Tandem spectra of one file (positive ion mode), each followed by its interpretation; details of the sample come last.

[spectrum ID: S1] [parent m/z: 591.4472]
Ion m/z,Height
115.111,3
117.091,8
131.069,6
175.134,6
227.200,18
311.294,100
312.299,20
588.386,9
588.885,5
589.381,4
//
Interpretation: Tentatively CCCCCCCCCCCCCCCCCC(=O)OCCOCCOCCOCCOCCOCCC(=O)OC or a related isomer (C32H62O9, [M+H]+). Estimated probability 0.52. tR 8.6 min.
Ranked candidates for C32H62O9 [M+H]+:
- CCCCCCCCCCCCCCCCCC(=O)OCCOCCOCCOCCOCCOCCC(=O)OC: 0.52
- CCCCCCCCCCCCCCCCCC(=O)OCCOCCOCCOCCOCCOCCOC(C)=O: 0.09
- none of these: 0.39
Peak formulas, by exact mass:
- m/z 117.091 C6H13O2+
- m/z 131.069 C6H11O3+
- m/z 227.200 C14H27O2+
- m/z 311.294 C20H39O2+

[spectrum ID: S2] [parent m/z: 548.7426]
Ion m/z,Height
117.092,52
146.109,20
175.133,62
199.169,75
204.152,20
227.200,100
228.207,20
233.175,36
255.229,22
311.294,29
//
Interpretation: Small ions: 117.092 C6H13O2+. Formula: undetermined. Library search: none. tR 8.8 min.

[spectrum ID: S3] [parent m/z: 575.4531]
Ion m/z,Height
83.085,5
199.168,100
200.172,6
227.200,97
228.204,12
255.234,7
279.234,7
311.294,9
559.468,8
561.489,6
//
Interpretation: Tentatively CCCCCCCCCCCC(=O)OCCOCCOCCOCCOCCOC(=O)CCCCCCCCC or a related isomer (C32H62O8, [M+H]+). Likely class: Glycerolipids. Estimated probability 0.68. tR 8.7 min.
Ranked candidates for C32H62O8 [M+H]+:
- CCCCCCCCCCCC(=O)OCCOCCOCCOCCOCCOC(=O)CCCCCCCCC: 0.68
- none of these: 0.32
Peak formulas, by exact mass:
- m/z 83.085 C6H11+
- m/z 199.168 C12H23O2+
- m/z 227.200 C14H27O2+
- m/z 311.294 C20H39O2+

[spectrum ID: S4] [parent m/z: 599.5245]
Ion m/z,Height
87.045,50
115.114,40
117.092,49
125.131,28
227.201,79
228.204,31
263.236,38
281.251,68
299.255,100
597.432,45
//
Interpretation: Best ion formula, uncertain: C36H71O6+. Much of the strong signal is not assigned to this ion. tR 8.6 min.

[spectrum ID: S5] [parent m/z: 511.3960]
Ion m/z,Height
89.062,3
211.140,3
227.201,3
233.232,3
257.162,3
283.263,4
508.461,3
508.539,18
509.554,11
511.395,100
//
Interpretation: Best ion formula, uncertain: C28H56NaO6+. This scan alone may not settle the call. tR 8.7 min.

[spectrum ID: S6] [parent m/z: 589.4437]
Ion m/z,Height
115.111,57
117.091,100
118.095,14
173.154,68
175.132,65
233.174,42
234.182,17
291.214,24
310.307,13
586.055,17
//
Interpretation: Best ion formula, uncertain: C36H61O6+. This scan alone may not settle the call. Estimated probability 0.73. tR 8.6 min.
Peak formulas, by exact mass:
- m/z 115.111 C7H15O+
- m/z 117.091 C6H13O2+
- m/z 173.154 C10H21O2+
- m/z 175.132 C9H19O3+
- m/z 233.174 C12H25O4+

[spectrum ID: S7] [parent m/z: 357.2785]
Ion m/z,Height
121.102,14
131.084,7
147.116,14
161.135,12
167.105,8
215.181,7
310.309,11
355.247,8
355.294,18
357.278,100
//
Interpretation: Best ion formula, uncertain: C24H37O2+. tR 8.9 min.

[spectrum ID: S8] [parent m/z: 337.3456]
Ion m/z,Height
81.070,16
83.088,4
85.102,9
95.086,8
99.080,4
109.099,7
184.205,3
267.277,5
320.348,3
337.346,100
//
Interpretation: Best ion formula, uncertain: C23H45O+. This scan alone may not settle the call. tR 8.6 min.

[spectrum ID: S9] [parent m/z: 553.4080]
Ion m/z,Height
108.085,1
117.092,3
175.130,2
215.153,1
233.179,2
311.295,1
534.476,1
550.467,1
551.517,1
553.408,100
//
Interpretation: Best ion formula, uncertain: C30H58NaO7+. Another ion of the same compound would help confirm this. tR 8.8 min.

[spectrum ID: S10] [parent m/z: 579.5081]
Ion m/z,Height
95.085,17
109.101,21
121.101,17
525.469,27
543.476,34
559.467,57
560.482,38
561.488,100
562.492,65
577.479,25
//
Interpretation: Small ions: 121.101 C9H13+, 109.101 C8H13+, 95.085 C7H11+. Formula: undetermined. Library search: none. tR 8.8 min.

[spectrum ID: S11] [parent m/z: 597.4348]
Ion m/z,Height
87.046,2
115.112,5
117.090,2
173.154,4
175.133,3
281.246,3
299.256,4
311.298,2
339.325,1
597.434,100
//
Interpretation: Best ion formula, uncertain: C32H62NaO8+. Another ion of the same compound would help confirm this. Estimated probability 0.67. tR 8.7 min.
Peak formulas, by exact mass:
- m/z 115.112 C7H15O+
- m/z 117.090 C6H13O2+
- m/z 173.154 C10H21O2+
- m/z 175.133 C9H19O3+
- m/z 299.256 C18H35O3+
- m/z 339.325 C22H43O2+
- m/z 597.434 C32H62NaO8+ (precursor)

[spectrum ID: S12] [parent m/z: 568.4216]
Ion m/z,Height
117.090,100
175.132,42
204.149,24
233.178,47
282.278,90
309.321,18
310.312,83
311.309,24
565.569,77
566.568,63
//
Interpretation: Best ion formula, uncertain: C32H58NO7+. This scan alone may not settle the call. tR 8.9 min.

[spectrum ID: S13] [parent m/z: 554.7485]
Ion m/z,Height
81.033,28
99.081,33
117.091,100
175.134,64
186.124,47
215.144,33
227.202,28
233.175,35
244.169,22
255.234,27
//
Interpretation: Small ions: 117.091 C6H13O2+, 99.081 C6H11O+. Formula: undetermined. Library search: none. tR 8.9 min.

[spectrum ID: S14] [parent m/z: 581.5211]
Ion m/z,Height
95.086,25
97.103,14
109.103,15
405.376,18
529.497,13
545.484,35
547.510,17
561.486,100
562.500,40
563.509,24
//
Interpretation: Mass differences fit H2O to 563.509. Small ions: 95.086 C7H11+. Formula: undetermined. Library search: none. tR 8.9 min.

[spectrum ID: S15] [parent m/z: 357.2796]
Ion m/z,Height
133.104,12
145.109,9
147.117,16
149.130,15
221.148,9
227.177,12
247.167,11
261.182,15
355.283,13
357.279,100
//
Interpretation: Best ion formula, uncertain: C24H37O2+. tR 8.9 min.

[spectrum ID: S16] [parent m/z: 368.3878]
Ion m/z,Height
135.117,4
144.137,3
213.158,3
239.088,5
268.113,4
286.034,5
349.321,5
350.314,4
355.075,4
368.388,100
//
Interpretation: Best ion formula, uncertain: C24H50NO+. This scan alone may not settle the call. tR 8.9 min.

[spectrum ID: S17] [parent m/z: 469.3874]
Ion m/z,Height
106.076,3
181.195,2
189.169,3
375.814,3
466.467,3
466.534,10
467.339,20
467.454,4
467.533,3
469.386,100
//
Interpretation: Best ion formula, uncertain: C26H54NaO5+. Another ion of the same compound would help confirm this. tR 8.5 min.

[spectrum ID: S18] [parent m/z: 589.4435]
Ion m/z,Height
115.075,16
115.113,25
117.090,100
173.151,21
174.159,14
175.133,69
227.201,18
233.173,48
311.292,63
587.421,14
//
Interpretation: Best ion formula, uncertain: C36H61O6+. This scan alone may not settle the call. Estimated probability 0.73. tR 8.6 min.
Peak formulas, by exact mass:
- m/z 115.075 C6H11O2+
- m/z 117.090 C6H13O2+
- m/z 175.133 C9H19O3+
- m/z 227.201 C14H27O2+
- m/z 233.173 C12H25O4+
- m/z 311.292 C20H39O2+

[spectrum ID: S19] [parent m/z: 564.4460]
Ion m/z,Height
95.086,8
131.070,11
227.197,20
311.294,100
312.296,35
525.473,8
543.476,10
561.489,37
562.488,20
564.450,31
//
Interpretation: C30H62NO8+; most likely C30H58O8 as [M+NH4]+. No structure assigned. tR 8.6 min.

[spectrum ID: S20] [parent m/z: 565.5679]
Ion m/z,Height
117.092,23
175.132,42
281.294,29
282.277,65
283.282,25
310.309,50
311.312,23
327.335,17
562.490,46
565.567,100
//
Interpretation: Best ion formula, uncertain: C36H73N2O2+. This scan alone may not settle the call. tR 9.0 min.

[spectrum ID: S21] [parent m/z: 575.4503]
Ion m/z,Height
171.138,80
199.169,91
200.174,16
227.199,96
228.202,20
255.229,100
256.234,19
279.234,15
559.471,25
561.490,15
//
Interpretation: Composition C32H63O8+; not identified further. This scan alone may not settle the call. Estimated probability 0.92. tR 8.7 min.
Ranked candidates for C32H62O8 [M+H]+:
- CCCCCCCCCCCC(=O)OCCOCCOCCOCCOCCOC(=O)CCCCCCCCC: 0.10
- none of these: 0.90
Peak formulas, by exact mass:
- m/z 171.138 C10H19O2+
- m/z 199.169 C12H23O2+
- m/z 227.199 C14H27O2+

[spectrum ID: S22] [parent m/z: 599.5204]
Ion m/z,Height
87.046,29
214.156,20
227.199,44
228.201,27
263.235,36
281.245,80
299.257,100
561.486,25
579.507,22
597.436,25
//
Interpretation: Ranked ion formulas (unconfirmed): C36H71O6+ (60% of fragment height). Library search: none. tR 8.6 min.

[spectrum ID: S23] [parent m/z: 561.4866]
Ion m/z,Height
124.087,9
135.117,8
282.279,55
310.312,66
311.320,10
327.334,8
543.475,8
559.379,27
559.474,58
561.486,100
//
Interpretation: Best ion formula, uncertain: C36H65O4+. This scan alone may not settle the call. tR 9.0 min.

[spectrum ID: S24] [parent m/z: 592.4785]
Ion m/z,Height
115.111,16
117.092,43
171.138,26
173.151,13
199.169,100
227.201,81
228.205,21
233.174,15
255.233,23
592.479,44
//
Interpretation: Best ion formula, uncertain: C32H66NO8+. Another ion of the same compound would help confirm this. Estimated probability 0.69. tR 8.7 min.
Peak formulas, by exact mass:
- m/z 115.111 C7H15O+
- m/z 117.092 C6H13O2+
- m/z 171.138 C10H19O2+
- m/z 199.169 C12H23O2+
- m/z 227.201 C14H27O2+
- m/z 233.174 C12H25O4+
- m/z 255.233 C16H31O2+
- m/z 592.479 C32H66NO8+ (precursor)

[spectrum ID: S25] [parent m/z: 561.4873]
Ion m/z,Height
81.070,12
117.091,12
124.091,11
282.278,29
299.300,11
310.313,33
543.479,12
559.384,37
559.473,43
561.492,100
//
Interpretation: Small ions: 81.070 C6H9+. Formula: undetermined. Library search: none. tR 9.0 min.

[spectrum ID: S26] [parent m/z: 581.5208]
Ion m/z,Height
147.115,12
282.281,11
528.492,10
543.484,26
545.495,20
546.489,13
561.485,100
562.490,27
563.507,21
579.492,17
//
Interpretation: Mass differences fit H2O to 563.507. Formula: undetermined. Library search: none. tR 8.9 min.

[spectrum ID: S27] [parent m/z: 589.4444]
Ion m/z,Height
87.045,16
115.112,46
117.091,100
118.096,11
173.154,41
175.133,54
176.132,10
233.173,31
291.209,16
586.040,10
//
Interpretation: Best ion formula, uncertain: C36H61O6+. This scan alone may not settle the call. Estimated probability 0.75. tR 8.6 min.
Peak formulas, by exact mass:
- m/z 87.045 C4H7O2+
- m/z 115.112 C7H15O+
- m/z 117.091 C6H13O2+
- m/z 173.154 C10H21O2+
- m/z 175.133 C9H19O3+
- m/z 233.173 C12H25O4+
- m/z 291.209 C22H27+

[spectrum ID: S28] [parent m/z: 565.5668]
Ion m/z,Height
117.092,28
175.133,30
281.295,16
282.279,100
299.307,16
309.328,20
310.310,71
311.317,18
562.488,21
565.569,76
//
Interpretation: Likely N-[2-(hexadecanoylamino)ethyl]octadecanamide, CCCCCCCCCCCCCCCCCC(=O)NCCNC(=O)CCCCCCCCCCCCCCC or a close isomer (C36H72N2O2, [M+H]+). Likely class: Fatty Acyls. Estimated probability 0.75. tR 9.0 min.
Ranked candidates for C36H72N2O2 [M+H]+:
- N-[2-(hexadecanoylamino)ethyl]octadecanamide, CCCCCCCCCCCCCCCCCC(=O)NCCNC(=O)CCCCCCCCCCCCCCC: 0.75
- none of these: 0.25
Peak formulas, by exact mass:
- m/z 281.295 C18H37N2+
- m/z 282.279 C18H36NO+
- m/z 299.307 C18H39N2O+
- m/z 310.310 C20H40NO+
- m/z 565.569 C36H73N2O2+ (precursor)

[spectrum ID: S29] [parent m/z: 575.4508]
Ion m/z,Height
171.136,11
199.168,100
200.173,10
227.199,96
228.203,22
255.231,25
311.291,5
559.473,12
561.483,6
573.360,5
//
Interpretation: Composition C32H63O8+; not identified further. This scan alone may not settle the call. Estimated probability 0.92. tR 8.7 min.
Ranked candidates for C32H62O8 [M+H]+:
- CCCCCCCCCCCC(=O)OCCOCCOCCOCCOCCOC(=O)CCCCCCCCC: 0.10
- none of these: 0.90
Peak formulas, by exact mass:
- m/z 199.168 C12H23O2+
- m/z 227.199 C14H27O2+
- m/z 255.231 C16H31O2+

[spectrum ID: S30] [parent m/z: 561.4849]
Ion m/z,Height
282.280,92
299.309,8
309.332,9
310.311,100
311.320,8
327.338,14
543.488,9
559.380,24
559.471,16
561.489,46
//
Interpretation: Best ion formula, uncertain: C36H65O4+. This scan alone may not settle the call. Much of the strong signal is not assigned to this ion. tR 9.0 min.

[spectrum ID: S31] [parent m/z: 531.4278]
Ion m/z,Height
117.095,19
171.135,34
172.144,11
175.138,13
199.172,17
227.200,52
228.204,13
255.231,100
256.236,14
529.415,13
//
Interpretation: Composition C30H59O7+; not identified further. This scan alone may not settle the call. tR 8.8 min.

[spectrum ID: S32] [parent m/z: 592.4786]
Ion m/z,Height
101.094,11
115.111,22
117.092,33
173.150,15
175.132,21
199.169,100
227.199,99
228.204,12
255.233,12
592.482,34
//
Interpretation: Best ion formula, uncertain: C32H66NO8+. Another ion of the same compound would help confirm this. Estimated probability 0.72. tR 8.7 min.
Peak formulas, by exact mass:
- m/z 115.111 C7H15O+
- m/z 175.132 C9H19O3+
- m/z 199.169 C12H23O2+
- m/z 227.199 C14H27O2+
- m/z 255.233 C16H31O2+
- m/z 592.482 C32H66NO8+ (precursor)

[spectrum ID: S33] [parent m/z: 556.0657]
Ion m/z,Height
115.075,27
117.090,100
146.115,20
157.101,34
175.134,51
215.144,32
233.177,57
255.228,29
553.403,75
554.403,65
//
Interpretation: Small ions: 157.101 C12H13+, 115.075 C6H11O2+. Formula: undetermined. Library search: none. tR 8.8 min.

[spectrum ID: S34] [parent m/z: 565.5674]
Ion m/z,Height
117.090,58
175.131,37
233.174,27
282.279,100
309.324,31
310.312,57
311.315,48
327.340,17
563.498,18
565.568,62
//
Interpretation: Best ion formula, uncertain: C36H73N2O2+. This scan alone may not settle the call. tR 8.9 min.

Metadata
Species: Homo sapiens
Instrument: maXis
Study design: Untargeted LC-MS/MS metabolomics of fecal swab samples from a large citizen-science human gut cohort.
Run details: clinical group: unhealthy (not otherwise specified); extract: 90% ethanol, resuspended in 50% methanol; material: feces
Study: AmericanGut3K dataset
Repository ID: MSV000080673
